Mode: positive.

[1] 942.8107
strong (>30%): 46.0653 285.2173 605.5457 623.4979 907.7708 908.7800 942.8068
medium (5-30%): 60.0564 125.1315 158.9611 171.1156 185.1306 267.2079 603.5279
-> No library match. No confident formula. Mass differences fit H2O + NH3 to 907.7708. By mass alone: 125.1315 C9H17+, 46.0653 C2H8N+. Elutes at 79.7 min.

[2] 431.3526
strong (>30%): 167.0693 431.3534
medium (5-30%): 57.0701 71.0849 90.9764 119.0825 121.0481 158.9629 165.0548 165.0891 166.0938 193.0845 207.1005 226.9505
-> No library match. Ranked ion formulas (unconfirmed): C28H47O3+, score 0.86. Assuming C28H47O3+: assigned ions: 207.1005 C12H15O3+, 193.0845 C11H13O3+, 167.0693 C9H11O3+, 165.0548 C9H9O3+, 71.0849 C5H11+, 57.0701 C4H9+. Elutes at 82.2 min.

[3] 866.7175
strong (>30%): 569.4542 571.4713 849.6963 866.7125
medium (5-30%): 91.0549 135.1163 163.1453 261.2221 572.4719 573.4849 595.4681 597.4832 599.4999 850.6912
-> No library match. No confident formula. By mass alone: 135.1163 C10H15+. Elutes at 79.3 min.

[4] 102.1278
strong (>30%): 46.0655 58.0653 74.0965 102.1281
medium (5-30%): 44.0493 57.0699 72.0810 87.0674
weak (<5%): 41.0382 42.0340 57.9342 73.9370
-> Tentatively Triethylamine, CCN(CC)CC or a related isomer (C6H15N, [M+H]+). Elutes at 81.9 min.
Peak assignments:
- 41.0382: C3H5+ (loss of C3H11N)
- 44.0493: C2H6N+ (loss of C4H10)
- 46.0655: C2H8N+ (loss of C4H8)
- 57.0699: C4H9+ (loss of C2H7N)
- 58.0653: C3H8N+ (loss of C3H8)
- 72.0810: C4H10N+ (loss of C2H6)
- 74.0965: C4H12N+ (loss of C2H4)
- 102.1281: C6H16N+ precursor
Possible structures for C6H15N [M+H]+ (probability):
- 0.47 Triethylamine, CCN(CC)CC
- 0.53 none of these

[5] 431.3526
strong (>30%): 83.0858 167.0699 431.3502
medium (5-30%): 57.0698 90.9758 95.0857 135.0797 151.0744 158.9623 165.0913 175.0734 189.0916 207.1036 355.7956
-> Tentative composition C28H47O3+. Elutes at 80.7 min.
Peak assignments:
- 57.0698: C4H9+
- 83.0858: C6H11+
- 95.0857: C7H11+
- 135.0797: C9H11O+
- 151.0744: C9H11O2+
- 165.0913: C10H13O2+
- 167.0699: C9H11O3+
- 431.3502: C28H47O3+ precursor
Possible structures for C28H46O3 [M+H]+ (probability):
- 0.14 CC(=CCC1=C(O)C(C)=C(C)C(=O)C1=O)CCCC(C)CCCC(C)CCCC(C)C
- 0.12 CC1=C(C)C2=C(CCC(C)(CCCC(C)CCCC(C)CCCC(C)C)O2)C(=O)C1=O
- 0.74 none of these

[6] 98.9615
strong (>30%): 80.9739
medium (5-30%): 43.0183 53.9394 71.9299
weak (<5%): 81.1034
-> Reads as inorganic or metal-containing ion. Elutes at 79.5 min.

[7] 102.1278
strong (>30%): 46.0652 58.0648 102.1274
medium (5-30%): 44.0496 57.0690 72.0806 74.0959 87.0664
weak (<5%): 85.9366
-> Tentatively Triethylamine, CCN(CC)CC or a related isomer (C6H15N, [M+H]+). Elutes at 78.4 min.
Peak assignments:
- 44.0496: C2H6N+ (loss of C4H10)
- 46.0652: C2H8N+ (loss of C4H8)
- 57.0690: C4H9+ (loss of C2H7N)
- 58.0648: C3H8N+ (loss of C3H8)
- 72.0806: C4H10N+ (loss of C2H6)
- 74.0959: C4H12N+ (loss of C2H4)
- 102.1274: C6H16N+ precursor
Possible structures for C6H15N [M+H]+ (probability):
- 0.47 Triethylamine, CCN(CC)CC
- 0.53 none of these

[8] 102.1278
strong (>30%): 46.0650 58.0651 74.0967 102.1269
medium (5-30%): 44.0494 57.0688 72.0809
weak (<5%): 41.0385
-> Tentatively Triethylamine, CCN(CC)CC or a related isomer (C6H15N, [M+H]+). Likely class: Organonitrogen compounds. Elutes at 79.1 min.
Peak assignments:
- 44.0494: C2H6N+ (loss of C4H10)
- 46.0650: C2H8N+ (loss of C4H8)
- 57.0688: C4H9+ (loss of C2H7N)
- 58.0651: C3H8N+ (loss of C3H8)
- 72.0809: C4H10N+ (loss of C2H6)
- 74.0967: C4H12N+ (loss of C2H4)
- 102.1269: C6H16N+ precursor
Possible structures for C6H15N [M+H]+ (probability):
- 0.48 Triethylamine, CCN(CC)CC
- 0.52 none of these

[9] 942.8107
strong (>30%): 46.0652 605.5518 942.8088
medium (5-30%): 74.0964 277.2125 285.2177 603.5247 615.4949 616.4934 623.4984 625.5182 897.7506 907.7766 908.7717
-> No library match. No confident formula. Mass differences fit C2H7N to 897.7506. By mass alone: 74.0964 C4H12N+, 46.0652 C2H8N+. Elutes at 78.5 min.

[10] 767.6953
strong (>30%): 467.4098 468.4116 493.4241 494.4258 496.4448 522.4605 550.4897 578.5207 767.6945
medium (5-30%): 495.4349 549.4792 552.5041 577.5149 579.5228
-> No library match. No confident formula. Elutes at 81.1 min.

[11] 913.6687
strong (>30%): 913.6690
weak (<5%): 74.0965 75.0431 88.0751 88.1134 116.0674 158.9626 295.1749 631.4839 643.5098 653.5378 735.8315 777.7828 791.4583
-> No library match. No confident formula. By mass alone: 88.0751 C4H10NO+, 74.0965 C4H12N+. Elutes at 81.6 min.

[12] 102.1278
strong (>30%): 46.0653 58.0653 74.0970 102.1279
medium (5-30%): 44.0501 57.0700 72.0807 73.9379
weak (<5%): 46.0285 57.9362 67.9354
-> Tentatively Triethylamine, CCN(CC)CC or a related isomer (C6H15N, [M+H]+). Likely class: Organonitrogen compounds. Elutes at 80.8 min.
Peak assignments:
- 44.0501: C2H6N+ (loss of C4H10)
- 46.0653: C2H8N+ (loss of C4H8)
- 57.0700: C4H9+ (loss of C2H7N)
- 58.0653: C3H8N+ (loss of C3H8)
- 72.0807: C4H10N+ (loss of C2H6)
- 74.0970: C4H12N+ (loss of C2H4)
- 102.1279: C6H16N+ precursor
Possible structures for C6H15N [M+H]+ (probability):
- 0.48 Triethylamine, CCN(CC)CC
- 0.52 none of these

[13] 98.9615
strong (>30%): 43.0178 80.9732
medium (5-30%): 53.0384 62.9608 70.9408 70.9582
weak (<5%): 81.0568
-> Reads as inorganic or metal-containing ion. Elutes at 79.0 min.

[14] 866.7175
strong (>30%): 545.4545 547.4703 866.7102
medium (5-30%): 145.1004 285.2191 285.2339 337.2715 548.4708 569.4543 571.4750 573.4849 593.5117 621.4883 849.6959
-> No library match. No confident formula. By mass alone: 145.1004 C11H13+. Elutes at 81.4 min.

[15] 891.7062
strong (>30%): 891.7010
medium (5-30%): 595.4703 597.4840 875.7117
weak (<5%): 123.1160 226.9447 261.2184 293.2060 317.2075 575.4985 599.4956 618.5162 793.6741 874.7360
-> Tentative composition C55H96NaO7+. Elutes at 82.0 min.
Peak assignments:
- 123.1160: C9H15+
- 261.2184: C16H30NaO+
- 317.2075: C18H30NaO3+
- 575.4985: C35H68NaO4+
- 891.7010: C55H96NaO7+ precursor

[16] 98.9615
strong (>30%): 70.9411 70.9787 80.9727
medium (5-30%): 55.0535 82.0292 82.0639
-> Reads as inorganic or metal-containing ion. Elutes at 81.4 min.

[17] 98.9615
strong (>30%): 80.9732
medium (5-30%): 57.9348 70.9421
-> Reads as inorganic or metal-containing ion. Elutes at 82.0 min.

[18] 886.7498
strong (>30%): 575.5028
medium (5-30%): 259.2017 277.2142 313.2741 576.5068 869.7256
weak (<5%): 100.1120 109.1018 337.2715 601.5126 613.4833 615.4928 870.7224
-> Tentative composition C55H100NO7+. Elutes at 82.2 min.
Peak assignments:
- 313.2741: C19H37O3+
- 337.2715: C21H37O3+
- 575.5028: C37H67O4+
- 613.4833: C39H65O5+

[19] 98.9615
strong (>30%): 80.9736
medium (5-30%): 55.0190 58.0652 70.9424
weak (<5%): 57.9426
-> Reads as inorganic or metal-containing ion. Elutes at 80.8 min.

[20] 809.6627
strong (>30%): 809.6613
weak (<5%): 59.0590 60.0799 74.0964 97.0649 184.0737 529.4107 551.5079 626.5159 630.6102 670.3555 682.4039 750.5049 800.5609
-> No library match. No confident formula. By mass alone: 97.0649 C6H9O+, 74.0964 C4H12N+, 60.0799 C3H10N+. Elutes at 81.1 min.

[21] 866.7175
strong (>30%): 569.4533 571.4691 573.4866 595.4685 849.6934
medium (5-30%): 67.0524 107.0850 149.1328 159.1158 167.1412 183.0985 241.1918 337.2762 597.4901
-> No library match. No confident formula. By mass alone: 159.1158 C12H15+, 149.1328 C11H17+, 107.0850 C8H11+. Elutes at 79.9 min.

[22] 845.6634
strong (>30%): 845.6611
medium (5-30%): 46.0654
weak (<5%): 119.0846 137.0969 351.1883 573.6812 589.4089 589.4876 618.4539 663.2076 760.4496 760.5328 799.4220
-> Tentative composition C53H90NaO6+. This ion alone may not settle the call. Elutes at 80.6 min.

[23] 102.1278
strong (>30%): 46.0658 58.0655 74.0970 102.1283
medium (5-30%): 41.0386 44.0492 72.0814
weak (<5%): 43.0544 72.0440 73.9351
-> Tentatively Triethylamine, CCN(CC)CC or a related isomer (C6H15N, [M+H]+). Likely class: Organonitrogen compounds. Elutes at 80.2 min.
Peak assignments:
- 41.0386: C3H5+ (loss of C3H11N)
- 43.0544: C3H7+ (loss of C3H9N)
- 44.0492: C2H6N+ (loss of C4H10)
- 46.0658: C2H8N+ (loss of C4H8)
- 58.0655: C3H8N+ (loss of C3H8)
- 72.0814: C4H10N+ (loss of C2H6)
- 74.0970: C4H12N+ (loss of C2H4)
- 102.1283: C6H16N+ precursor
Possible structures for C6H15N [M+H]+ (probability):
- 0.48 Triethylamine, CCN(CC)CC
- 0.52 none of these

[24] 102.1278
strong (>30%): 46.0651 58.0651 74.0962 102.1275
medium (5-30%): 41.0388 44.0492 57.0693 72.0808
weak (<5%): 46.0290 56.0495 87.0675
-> Tentatively Triethylamine, CCN(CC)CC or a related isomer (C6H15N, [M+H]+). Elutes at 79.6 min.
Peak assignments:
- 41.0388: C3H5+ (loss of C3H11N)
- 44.0492: C2H6N+ (loss of C4H10)
- 46.0651: C2H8N+ (loss of C4H8)
- 57.0693: C4H9+ (loss of C2H7N)
- 58.0651: C3H8N+ (loss of C3H8)
- 72.0808: C4H10N+ (loss of C2H6)
- 74.0962: C4H12N+ (loss of C2H4)
- 102.1275: C6H16N+ precursor
Possible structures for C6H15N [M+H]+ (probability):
- 0.48 Triethylamine, CCN(CC)CC
- 0.52 none of these

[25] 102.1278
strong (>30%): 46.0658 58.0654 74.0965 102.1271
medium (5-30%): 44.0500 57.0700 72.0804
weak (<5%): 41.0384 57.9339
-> Tentatively Triethylamine, CCN(CC)CC or a related isomer (C6H15N, [M+H]+). Likely class: Organonitrogen compounds. Elutes at 81.3 min.
Peak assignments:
- 44.0500: C2H6N+ (loss of C4H10)
- 46.0658: C2H8N+ (loss of C4H8)
- 57.0700: C4H9+ (loss of C2H7N)
- 58.0654: C3H8N+ (loss of C3H8)
- 72.0804: C4H10N+ (loss of C2H6)
- 74.0965: C4H12N+ (loss of C2H4)
- 102.1271: C6H16N+ precursor
Possible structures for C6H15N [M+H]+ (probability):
- 0.48 Triethylamine, CCN(CC)CC
- 0.52 none of these

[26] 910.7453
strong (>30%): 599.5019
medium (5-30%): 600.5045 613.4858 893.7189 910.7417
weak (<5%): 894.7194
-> Tentative composition C57H100NO7+. Elutes at 79.5 min.
Peak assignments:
- 599.5019: C39H67O4+
- 893.7189: C57H97O7+ (loss of NH3)
- 910.7417: C57H100NO7+ precursor

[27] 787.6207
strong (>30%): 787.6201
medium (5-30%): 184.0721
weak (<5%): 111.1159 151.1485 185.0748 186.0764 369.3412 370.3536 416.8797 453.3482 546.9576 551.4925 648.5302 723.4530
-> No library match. No confident formula. By mass alone: 151.1485 C11H19+, 111.1159 C8H15+. Elutes at 80.9 min.

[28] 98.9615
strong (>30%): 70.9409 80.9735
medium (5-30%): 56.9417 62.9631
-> Reads as inorganic or metal-containing ion. Elutes at 80.2 min.

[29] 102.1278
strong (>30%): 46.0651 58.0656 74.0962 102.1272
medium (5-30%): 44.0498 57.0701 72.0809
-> Tentatively Triethylamine, CCN(CC)CC or a related isomer (C6H15N, [M+H]+). Likely class: Organonitrogen compounds. Elutes at 82.4 min.
Peak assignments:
- 44.0498: C2H6N+ (loss of C4H10)
- 46.0651: C2H8N+ (loss of C4H8)
- 57.0701: C4H9+ (loss of C2H7N)
- 58.0656: C3H8N+ (loss of C3H8)
- 72.0809: C4H10N+ (loss of C2H6)
- 74.0962: C4H12N+ (loss of C2H4)
- 102.1272: C6H16N+ precursor
Possible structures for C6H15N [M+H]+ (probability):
- 0.48 Triethylamine, CCN(CC)CC
- 0.52 none of these

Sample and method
Source: Homo sapiens
Acquired on: 6545 Q-TOF LC/MS
Dataset: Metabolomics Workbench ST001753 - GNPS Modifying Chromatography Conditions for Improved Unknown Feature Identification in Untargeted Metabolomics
